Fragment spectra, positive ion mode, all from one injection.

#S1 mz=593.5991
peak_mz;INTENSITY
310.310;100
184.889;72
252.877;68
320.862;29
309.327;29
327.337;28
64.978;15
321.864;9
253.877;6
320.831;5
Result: Ion C38H77N2O2+, likely [M+H]+ of C38H76N2O2; structure open. Much of the strong signal is not assigned to this ion. It comes off at 7.7 min.

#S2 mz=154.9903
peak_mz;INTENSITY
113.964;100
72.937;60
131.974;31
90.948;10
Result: Likely inorganic or metal-containing ion. (p = 0.80). It comes off at 7.7 min.

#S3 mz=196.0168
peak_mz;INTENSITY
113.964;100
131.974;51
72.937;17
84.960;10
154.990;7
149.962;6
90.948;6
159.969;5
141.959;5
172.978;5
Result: Likely inorganic or metal-containing ion. (p = 0.80). It comes off at 7.8 min.

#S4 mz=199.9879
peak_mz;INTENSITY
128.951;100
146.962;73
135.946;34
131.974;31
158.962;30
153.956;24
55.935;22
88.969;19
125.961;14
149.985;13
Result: Likely inorganic or metal-containing ion. (p = 0.80). It comes off at 7.8 min.

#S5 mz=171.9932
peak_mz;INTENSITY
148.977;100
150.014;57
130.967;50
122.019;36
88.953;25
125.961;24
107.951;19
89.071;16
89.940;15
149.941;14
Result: Likely inorganic or metal-containing ion. (p = 0.80). It comes off at 7.9 min.

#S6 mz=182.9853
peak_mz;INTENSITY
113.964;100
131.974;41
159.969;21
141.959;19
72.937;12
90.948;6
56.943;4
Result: Likely inorganic or metal-containing ion. (p = 0.80). It comes off at 7.9 min.

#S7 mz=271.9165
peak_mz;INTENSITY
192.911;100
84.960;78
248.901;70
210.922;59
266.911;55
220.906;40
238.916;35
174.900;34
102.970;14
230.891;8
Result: Likely inorganic or metal-containing ion. (p = 0.80). It comes off at 7.9 min.

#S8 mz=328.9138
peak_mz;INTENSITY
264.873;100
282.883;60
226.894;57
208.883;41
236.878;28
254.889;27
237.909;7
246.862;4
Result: Likely inorganic or metal-containing ion. (p = 0.80). It comes off at 8.0 min.

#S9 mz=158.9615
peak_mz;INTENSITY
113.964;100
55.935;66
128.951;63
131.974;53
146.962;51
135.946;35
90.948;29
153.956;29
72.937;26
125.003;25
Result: Likely inorganic or metal-containing ion. (p = 0.80). It comes off at 8.0 min.

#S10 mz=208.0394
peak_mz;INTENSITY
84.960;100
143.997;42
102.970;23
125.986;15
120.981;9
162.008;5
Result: Reads as calcium adduct ion (CaC7H10N3O2+). (p = 0.80). It comes off at 8.0 min.

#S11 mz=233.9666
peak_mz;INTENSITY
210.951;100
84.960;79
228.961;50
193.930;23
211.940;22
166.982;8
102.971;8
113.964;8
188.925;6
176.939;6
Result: Likely inorganic or metal-containing ion. (p = 0.80). It comes off at 8.0 min.

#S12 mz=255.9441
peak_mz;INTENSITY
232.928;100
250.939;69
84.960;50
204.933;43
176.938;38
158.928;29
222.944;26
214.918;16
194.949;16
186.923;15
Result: Likely inorganic or metal-containing ion. (p = 0.80). It comes off at 8.0 min.

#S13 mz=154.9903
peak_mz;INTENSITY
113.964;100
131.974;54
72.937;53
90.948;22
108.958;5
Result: Likely inorganic or metal-containing ion. (p = 0.80). It comes off at 8.0 min.

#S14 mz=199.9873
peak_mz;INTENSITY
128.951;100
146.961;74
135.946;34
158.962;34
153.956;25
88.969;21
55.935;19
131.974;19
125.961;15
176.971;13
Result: Likely inorganic or metal-containing ion. (p = 0.80). It comes off at 8.0 min.

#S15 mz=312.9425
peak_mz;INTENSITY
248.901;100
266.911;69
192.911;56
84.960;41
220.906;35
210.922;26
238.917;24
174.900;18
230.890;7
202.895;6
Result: Likely inorganic or metal-containing ion. (p = 0.80). It comes off at 8.0 min.

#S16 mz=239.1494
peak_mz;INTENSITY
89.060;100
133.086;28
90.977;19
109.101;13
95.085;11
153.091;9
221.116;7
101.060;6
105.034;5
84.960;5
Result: Likely pentaethylene glycol, OCCOCCOCCOCCOCCO (C10H22O6, [M+H]+). (p = 0.86). It comes off at 8.0 min.
Assigned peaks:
- 89.060 C4H9O2+ (*CCOCCO)
- 95.085 C7H11+ (loss of C3H12O6)
- 101.060 C5H9O2+ (loss of C5H14O4)
- 105.034 C7H5O+ (loss of C3H18O5)
- 109.101 C8H13+ (loss of C2H10O6)
- 133.086 C6H13O3+ (*CCOCCOCCO)
- 153.091 C9H13O2+ (loss of CH10O4)
Chance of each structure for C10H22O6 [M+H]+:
- pentaethylene glycol, OCCOCCOCCOCCOCCO: 0.86
- not listed: 0.14

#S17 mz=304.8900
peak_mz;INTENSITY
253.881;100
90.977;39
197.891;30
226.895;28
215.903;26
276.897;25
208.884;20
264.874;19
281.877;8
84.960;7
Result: Likely inorganic or metal-containing ion. (p = 0.80). It comes off at 8.1 min.

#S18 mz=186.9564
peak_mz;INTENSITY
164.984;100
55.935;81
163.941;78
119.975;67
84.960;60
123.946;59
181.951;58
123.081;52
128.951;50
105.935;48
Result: Likely inorganic or metal-containing ion. This scan alone may not settle the call. (p = 0.78). It comes off at 8.1 min.

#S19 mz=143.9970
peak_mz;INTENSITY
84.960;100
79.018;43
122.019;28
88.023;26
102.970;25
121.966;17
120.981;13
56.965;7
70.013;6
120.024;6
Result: Likely inorganic or metal-containing ion. This scan alone may not settle the call. (p = 0.78). It comes off at 8.1 min.

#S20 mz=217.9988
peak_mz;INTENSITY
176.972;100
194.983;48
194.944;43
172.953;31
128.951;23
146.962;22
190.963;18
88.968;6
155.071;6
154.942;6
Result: Likely inorganic or metal-containing ion. (p = 0.80). It comes off at 8.1 min.

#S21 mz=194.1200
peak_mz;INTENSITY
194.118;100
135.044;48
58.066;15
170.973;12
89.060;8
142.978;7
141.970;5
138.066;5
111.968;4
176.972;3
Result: Ion C11H16NO2+, likely [M+H]+ of C11H15NO2; structure open. (p = 0.81). It comes off at 8.1 min.
Assigned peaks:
- 58.066 C3H8N+ (loss of C8H8O2)
- 135.044 C8H7O2+ (loss of C3H9N)
- 194.118 precursor
Chance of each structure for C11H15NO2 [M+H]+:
- Butyl 4-aminobenzoate, CCCCOC(=O)c1ccc(N)cc1: 0.20
- pentyl pyridine-4-carboxylate, CCCCCOC(=O)c1ccncc1: 0.04
- not listed: 0.76

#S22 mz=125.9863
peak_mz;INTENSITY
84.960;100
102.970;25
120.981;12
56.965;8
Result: Reads as calcium adduct ion (CaC3H4NO2+). (p = 0.65). It comes off at 8.1 min.

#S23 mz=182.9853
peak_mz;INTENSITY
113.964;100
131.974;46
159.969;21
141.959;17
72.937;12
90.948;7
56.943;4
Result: Likely inorganic or metal-containing ion. (p = 0.80). It comes off at 8.1 min.

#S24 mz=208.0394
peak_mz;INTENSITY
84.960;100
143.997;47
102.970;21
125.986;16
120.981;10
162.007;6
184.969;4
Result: Reads as calcium adduct ion (CaC7H10N3O2+). (p = 0.80). It comes off at 8.1 min.

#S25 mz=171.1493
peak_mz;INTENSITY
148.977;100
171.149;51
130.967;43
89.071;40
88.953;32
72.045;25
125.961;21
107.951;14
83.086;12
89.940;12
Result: Ion formula probably C9H19N2O+. Much of the strong signal is not assigned to this ion. It comes off at 8.1 min.

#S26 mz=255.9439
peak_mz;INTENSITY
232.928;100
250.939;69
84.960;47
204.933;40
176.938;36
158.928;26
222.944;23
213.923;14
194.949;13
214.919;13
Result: Likely inorganic or metal-containing ion. (p = 0.80). It comes off at 8.2 min.

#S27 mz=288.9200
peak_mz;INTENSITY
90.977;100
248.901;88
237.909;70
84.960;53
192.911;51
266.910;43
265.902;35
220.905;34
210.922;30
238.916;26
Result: Likely inorganic or metal-containing ion. (p = 0.80). It comes off at 8.2 min.

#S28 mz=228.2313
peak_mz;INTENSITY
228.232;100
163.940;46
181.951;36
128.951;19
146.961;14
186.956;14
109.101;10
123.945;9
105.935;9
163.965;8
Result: Likely inorganic or metal-containing ion. (p = 0.80). It comes off at 8.2 min.

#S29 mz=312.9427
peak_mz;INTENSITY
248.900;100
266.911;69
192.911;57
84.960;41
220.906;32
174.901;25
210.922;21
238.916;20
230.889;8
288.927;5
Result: Likely inorganic or metal-containing ion. (p = 0.80). It comes off at 8.2 min.

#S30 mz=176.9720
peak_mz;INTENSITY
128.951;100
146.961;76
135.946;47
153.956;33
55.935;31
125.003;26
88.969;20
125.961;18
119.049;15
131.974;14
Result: Likely inorganic or metal-containing ion. (p = 0.80). It comes off at 8.2 min.

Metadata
Organism or sample type: Homo sapiens
Acquired on: Q Exactive
Sample metadata: run type: standard; method: C18 positive ESI, Q Exactive; material: standard mix of compounds
Data set: Amerindians UrbanizationGradient
Keywords: feces, urine, skin, urban
Accession: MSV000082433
